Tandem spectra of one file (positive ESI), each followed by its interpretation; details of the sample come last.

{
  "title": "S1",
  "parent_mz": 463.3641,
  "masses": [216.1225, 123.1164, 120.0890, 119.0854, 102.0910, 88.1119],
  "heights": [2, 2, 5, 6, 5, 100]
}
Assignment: Ranked ion formulas (unconfirmed): C26H47N4O3+ (score 0.87, explains 83%). Top candidate: [M+H]+ of C26H46N4O3. If C26H47N4O3+: assigned ions: 119.0854 C9H11+, 102.0910 C5H12NO+, 88.1119 C5H14N+. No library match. Retention 67 s. CE 30.

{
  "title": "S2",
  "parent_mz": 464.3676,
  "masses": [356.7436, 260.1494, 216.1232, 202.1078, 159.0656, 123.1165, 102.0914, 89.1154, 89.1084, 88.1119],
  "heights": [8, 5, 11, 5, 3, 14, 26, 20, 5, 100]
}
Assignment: Fragments with one fitting formula: 123.1165 C9H15+, 102.0914 C5H12NO+, 88.1119 C5H14N+. No confident formula. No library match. The spectrum may be mixed. Retention 67 s. CE 30.

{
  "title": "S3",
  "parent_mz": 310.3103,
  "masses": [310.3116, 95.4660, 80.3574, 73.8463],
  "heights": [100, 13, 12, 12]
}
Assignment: Composition C20H40NO+; not identified further. A better scan would help confirm this. Retention 67 s. CE 30.

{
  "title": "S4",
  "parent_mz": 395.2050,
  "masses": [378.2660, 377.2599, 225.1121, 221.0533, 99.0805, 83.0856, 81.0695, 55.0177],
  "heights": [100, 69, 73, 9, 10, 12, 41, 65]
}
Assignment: Fragments with one fitting formula: 99.0805 C6H11O+, 83.0856 C6H11+, 81.0695 C6H9+, 55.0177 C3H3O+. No confident formula. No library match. Retention 67 s. CE 30.

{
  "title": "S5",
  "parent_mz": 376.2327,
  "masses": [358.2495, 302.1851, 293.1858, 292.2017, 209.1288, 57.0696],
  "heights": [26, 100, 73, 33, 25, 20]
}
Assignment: Tentative composition C18H34NO7+. A better scan would help confirm this. The spectrum may be mixed. Retention 67 s. CE 30.

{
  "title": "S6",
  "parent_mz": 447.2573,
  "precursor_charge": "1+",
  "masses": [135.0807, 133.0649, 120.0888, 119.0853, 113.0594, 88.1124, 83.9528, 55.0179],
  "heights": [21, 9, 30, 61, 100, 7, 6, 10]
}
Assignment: Likely formula C25H32O6 ([M+NH4]+, ion C25H36NO6+). The selected precursor is its M+1 isotope peak. Retention 67 s. CE 30.

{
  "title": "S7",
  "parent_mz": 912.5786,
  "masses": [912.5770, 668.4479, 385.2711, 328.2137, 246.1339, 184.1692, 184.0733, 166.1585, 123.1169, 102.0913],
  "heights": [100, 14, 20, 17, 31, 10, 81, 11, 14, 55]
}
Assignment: Fragments with one fitting formula: 166.1585 C11H20N+, 123.1169 C9H15+, 102.0913 C5H12NO+. No confident formula. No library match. Retention 67 s. CE 30.

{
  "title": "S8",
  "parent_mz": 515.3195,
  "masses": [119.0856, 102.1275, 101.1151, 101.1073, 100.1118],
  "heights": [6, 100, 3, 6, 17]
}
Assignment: Tentative composition C30H44NO6+. The selected precursor is its M+1 isotope peak. Retention 67 s. CE 30.

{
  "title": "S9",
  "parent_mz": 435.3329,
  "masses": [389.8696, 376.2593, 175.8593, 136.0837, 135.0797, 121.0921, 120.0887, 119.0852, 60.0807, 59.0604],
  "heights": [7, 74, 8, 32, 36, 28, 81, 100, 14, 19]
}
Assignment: Losses from the precursor: C3H9N to 376.2593. Ranked ion formulas (unconfirmed): C24H43N4O3+ (score 0.67, explains 72%). Top candidate: [M+H]+ of C24H42N4O3. If C24H43N4O3+: assigned ions: 376.2593 C21H34N3O3+, 135.0797 C9H11O+, 119.0852 C9H11+, 60.0807 C3H10N+, 59.0604 C2H7N2+. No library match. The spectrum may be mixed. Retention 68 s. CE 30.

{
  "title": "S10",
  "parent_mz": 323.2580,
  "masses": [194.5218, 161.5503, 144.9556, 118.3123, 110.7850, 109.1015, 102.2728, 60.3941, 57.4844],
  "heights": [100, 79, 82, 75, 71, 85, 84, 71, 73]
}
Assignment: Composition C20H35O3+; not identified further. A better scan would help confirm this. Some main peaks are unassigned, so the spectrum may be mixed. Retention 68 s. CE 30.

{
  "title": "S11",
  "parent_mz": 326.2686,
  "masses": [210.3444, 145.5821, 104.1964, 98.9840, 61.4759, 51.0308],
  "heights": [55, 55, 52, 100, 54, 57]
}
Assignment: Composition C19H36NO3+; not identified further. Another ion of the same compound would help confirm this. Some main peaks are unassigned, so the spectrum may be mixed. Retention 68 s. CE 30.

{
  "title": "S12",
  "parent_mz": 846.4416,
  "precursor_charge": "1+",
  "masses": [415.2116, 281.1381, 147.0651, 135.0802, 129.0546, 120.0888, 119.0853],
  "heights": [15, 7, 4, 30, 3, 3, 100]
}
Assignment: Tentative composition C48H64NO12+. Another ion of the same compound would help confirm this. Retention 68 s. CE 30.
Peak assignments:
- 415.2116 = C24H31O6+
- 281.1381 = C15H21O5+
- 147.0651 = C6H11O4+
- 135.0802 = C9H11O+
- 119.0853 = C9H11+

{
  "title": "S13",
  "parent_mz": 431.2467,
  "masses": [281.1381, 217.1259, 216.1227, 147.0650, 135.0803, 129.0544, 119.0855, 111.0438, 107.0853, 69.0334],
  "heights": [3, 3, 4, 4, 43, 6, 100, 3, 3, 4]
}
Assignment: Composition C21H36NO8+; not identified further. The selected precursor is its M+1 isotope peak. Retention 68 s. CE 30.

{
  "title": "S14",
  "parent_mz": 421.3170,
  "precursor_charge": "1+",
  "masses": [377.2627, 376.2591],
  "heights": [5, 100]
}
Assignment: Tentative composition C23H41N4O3+. Retention 68 s. CE 30.
Peak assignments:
- 376.2591 = C21H34N3O3+ (loss of C2H7N)

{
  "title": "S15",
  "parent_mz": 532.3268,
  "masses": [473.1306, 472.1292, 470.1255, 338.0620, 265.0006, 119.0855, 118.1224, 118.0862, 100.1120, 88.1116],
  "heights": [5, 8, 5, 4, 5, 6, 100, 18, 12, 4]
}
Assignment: Tentative composition C30H46NO7+. Another ion of the same compound would help confirm this. Retention 68 s. CE 30.
Peak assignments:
- 119.0855 = C9H11+
- 118.1224 = C6H16NO+
- 118.0862 = C5H12NO2+
- 100.1120 = C6H14N+
- 88.1116 = C5H14N+

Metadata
Species: Caenorhabditis elegans
MS platform: Thermo Orbitrap ID-X Tribrid
Sample metadata: material: whole worms (day 1 adults); time: day 1 adult; genotype: osm-8(dr170) ptr-23(dr180) double mutant; method: positive mode lipidomics, C18; medium: NGM plates with OP50, 51 mM NaCl; chromatography: Reversed phase; Thermo Accucore Vanquish C18+ UHPLC (100 x 2.1mm, 1.5um)
Title: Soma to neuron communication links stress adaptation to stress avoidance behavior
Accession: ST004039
